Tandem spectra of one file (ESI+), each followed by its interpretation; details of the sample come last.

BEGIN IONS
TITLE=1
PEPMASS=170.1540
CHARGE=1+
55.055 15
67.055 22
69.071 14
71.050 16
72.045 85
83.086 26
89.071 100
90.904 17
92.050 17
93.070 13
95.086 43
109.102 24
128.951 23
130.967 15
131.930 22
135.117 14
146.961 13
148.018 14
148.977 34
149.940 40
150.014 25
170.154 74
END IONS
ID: Composition C10H20NO+; not identified further. It comes off at 5.7 min.

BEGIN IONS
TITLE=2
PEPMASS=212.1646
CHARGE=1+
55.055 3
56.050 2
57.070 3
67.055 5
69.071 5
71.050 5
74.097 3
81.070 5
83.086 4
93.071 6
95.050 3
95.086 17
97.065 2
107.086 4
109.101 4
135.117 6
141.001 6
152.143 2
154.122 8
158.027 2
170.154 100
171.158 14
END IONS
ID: Likely formula C12H21NO2 ([M+H]+, ion C12H22NO2+). It comes off at 5.7 min.
Assigned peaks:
- 170.154 = C10H20NO+
- 154.122 = C9H16NO+
- 135.117 = C10H15+
- 107.086 = C8H11+
- 95.086 = C7H11+
- 93.071 = C7H9+
- 83.086 = C6H11+
- 81.070 = C6H9+
- 71.050 = C4H7O+
- 69.071 = C5H9+
- 67.055 = C5H7+

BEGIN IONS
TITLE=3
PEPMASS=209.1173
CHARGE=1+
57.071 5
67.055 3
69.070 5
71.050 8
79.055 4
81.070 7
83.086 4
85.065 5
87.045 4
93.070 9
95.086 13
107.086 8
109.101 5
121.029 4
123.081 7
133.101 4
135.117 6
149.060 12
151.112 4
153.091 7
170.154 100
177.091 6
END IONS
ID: Best ion formula, uncertain: C12H17O3+. Much of the strong signal is not assigned to this ion. It comes off at 5.7 min.

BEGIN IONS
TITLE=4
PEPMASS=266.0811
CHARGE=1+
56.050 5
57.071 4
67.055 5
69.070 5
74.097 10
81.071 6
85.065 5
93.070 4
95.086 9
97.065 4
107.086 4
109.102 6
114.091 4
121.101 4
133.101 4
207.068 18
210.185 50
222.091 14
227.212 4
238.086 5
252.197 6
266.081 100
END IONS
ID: Neutral losses: CO2 to 222.091. Low-mass fragments fit 114.091 C6H12NO+, 109.102 C8H13+, 97.065 C6H9O+, 95.086 C7H11+, 93.070 C7H9+, 85.065 C5H9O+, 74.097 C4H12N+, 69.070 C5H9+, 67.055 C5H7+, 57.071 C4H9+, 56.050 C3H6N+. No confident formula. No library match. It comes off at 5.8 min.

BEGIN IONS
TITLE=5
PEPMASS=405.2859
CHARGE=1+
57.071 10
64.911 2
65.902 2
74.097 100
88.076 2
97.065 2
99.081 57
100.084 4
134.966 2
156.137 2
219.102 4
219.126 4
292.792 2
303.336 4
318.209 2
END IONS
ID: Low-mass fragments fit 99.081 C6H11O+, 74.097 C4H12N+. Ranked ion formulas (unconfirmed): C22H37N4O3+ (58% of fragment height). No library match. It comes off at 5.8 min.

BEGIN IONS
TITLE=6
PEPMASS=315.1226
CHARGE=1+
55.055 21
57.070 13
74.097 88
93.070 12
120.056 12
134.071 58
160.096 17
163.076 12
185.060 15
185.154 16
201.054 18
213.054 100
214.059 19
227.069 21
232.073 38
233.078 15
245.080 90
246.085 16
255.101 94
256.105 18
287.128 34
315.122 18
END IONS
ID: Composition C18H19O5+; not identified further. It comes off at 5.7 min.

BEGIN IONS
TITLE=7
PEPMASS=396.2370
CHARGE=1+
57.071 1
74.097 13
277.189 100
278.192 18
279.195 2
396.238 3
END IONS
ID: Best ion formula, uncertain: C21H34NO6+. This scan alone may not settle the call. It comes off at 5.8 min.

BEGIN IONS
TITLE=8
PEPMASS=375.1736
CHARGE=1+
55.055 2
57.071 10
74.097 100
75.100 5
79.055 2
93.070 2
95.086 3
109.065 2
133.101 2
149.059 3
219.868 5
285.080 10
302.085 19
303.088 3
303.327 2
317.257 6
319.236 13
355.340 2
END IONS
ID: Low-mass fragments fit 74.097 C4H12N+. Ranked ion formulas (unconfirmed): C20H27N2O3S+ (44% of fragment height). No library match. It comes off at 5.6 min.

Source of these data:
Source given for the study: environmental samples
Acquired on: Q Exactive HF
Preparation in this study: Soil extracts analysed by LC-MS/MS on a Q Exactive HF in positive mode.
Material: forest soil
Setting: forest
Method: positive mode LC-MS/MS, Q Exactive HF
Data set: Tuebingen Forest Soil Meta-Metabolome
Keywords: Soil, Meta-Metabolome
MassIVE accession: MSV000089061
